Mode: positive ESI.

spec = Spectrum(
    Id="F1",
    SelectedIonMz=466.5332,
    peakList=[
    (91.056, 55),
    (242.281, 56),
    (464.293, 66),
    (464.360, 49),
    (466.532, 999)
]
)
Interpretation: Tentative composition C32H68N+. A better scan would help confirm this. RT = 9.5 min

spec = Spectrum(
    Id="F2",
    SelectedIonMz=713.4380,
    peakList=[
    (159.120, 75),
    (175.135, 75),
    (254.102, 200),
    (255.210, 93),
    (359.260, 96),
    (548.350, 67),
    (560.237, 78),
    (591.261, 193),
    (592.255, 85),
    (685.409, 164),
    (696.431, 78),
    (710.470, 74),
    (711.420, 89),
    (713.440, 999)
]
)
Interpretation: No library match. No formula scored well. Neutral losses: C2H4 to 685.409. RT = 10.4 min

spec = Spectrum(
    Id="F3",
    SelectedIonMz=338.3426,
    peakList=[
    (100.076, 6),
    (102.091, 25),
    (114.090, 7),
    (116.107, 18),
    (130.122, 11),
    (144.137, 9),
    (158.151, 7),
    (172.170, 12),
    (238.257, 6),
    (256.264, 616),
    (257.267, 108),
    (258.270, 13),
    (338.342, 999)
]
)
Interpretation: Likely N-cyclohexylhexadecanamide, CCCCCCCCCCCCCCCC(=O)NC1CCCCC1 or a close isomer (C22H43NO, [M+H]+). Likely class: Fatty Acyls. Estimated probability 0.74. RT = 9.7 min.
Peak formulas, by exact mass: m/z 102.091 C5H12NO+; m/z 256.264 C16H34NO+ loss of C6H10; m/z 338.342 C22H44NO+ (precursor)
Chance of each structure for C22H43NO [M+H]+: N-cyclohexylhexadecanamide, CCCCCCCCCCCCCCCC(=O)NC1CCCCC1 (74%); something else (26%)

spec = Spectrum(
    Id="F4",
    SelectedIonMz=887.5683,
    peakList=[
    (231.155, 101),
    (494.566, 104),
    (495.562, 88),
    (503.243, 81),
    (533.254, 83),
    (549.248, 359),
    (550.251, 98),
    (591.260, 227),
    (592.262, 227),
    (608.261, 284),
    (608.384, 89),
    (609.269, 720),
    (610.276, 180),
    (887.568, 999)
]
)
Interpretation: Tentative composition C55H75N4O6+. Likely class: Tetrapyrroles and derivatives. Estimated probability 0.79. RT = 10.1 min.
Peak formulas, by exact mass: m/z 533.254 C33H33N4O3+; m/z 549.248 C33H33N4O4+; m/z 591.260 C35H35N4O5+; m/z 608.261 C35H36N4O6+•; m/z 608.384 C39H50N3O3+; m/z 609.269 C35H37N4O6+; m/z 610.276 C35H38N4O6+•; m/z 887.568 C55H75N4O6+ (precursor)
Chance of each structure for C55H74N4O6 [M+H]+: Bacteriochlorophyll B, CC=C1c2cc3[nH]c4c(c3C)C(=O)C(C(=O)OC)c4c3nc(cc4[nH]c(cc(n2)C1C)c(C(C)=O)c4C)C(C)C3CCC(=O)OCC=C(C)CCCC(C)CCCC(C)CCCC(C)C (15%); C=Cc1c2[nH]c(c1C)C=C1NC(=C3c4[nH]c(c(C)c4C(=O)C3C(=O)OC)C=c3[nH]c(c(C=O)c3CC)=C2)C(CCC(=O)OCC=C(C)CCCC(C)CCCC(C)CCCC(C)C)C1C (7%); C=Cc1c(=CO)c2cc3nc(c4c5nc(cc6[nH]c(cc1[nH]2)c(C)c6CC)=C(C)C5=C(O)C4C(=O)OC)C(CCC(=O)OCC=C(C)CCCC(C)CCCC(C)CCCC(C)C)C3C (5%); something else (73%)

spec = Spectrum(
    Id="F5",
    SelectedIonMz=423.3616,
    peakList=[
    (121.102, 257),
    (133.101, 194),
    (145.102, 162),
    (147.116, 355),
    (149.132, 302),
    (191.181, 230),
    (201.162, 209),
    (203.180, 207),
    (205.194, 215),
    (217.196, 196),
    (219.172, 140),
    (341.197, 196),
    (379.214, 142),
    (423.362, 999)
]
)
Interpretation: Tentative composition C30H47O+. RT = 9.8 min

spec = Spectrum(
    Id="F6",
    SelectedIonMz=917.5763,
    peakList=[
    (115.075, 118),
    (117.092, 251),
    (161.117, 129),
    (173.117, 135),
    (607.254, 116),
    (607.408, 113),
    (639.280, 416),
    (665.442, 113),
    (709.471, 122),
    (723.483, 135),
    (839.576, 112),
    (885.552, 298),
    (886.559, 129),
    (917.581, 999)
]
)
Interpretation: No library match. No formula scored well. Neutral losses: CH4O to 885.552. By mass alone: 117.092 C6H13O2+. RT = 10.9 min

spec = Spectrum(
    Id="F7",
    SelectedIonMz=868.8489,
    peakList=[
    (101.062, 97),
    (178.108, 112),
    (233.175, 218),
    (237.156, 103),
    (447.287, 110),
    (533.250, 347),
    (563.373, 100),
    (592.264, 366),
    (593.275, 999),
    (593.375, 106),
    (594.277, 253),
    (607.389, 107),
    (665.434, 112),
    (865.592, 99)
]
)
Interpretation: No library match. No formula scored well. RT = 11.7 min

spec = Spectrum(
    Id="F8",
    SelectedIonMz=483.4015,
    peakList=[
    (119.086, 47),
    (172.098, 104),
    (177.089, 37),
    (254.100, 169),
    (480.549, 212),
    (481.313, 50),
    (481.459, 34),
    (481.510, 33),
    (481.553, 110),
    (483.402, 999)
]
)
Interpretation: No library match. No formula scored well. By mass alone: 172.098 C8H14NO3+, 119.086 C9H11+. RT = 10.7 min

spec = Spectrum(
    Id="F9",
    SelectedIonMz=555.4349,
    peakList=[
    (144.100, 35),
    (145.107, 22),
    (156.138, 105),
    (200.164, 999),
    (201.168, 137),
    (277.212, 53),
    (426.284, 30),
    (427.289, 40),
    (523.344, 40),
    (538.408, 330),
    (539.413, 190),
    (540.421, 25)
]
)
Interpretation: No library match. Candidate ion formulas, none certain: C29H60N2NaO6+, score 0.16. Neutral losses: NH3 to 538.408. RT = 9.5 min

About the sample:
Species: Cyanobacteria
MS platform: maXis
Study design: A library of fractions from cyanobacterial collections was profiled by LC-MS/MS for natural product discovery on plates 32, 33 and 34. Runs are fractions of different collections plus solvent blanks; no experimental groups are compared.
Dataset: Cyanobacteria Plate 32 33 34
MassIVE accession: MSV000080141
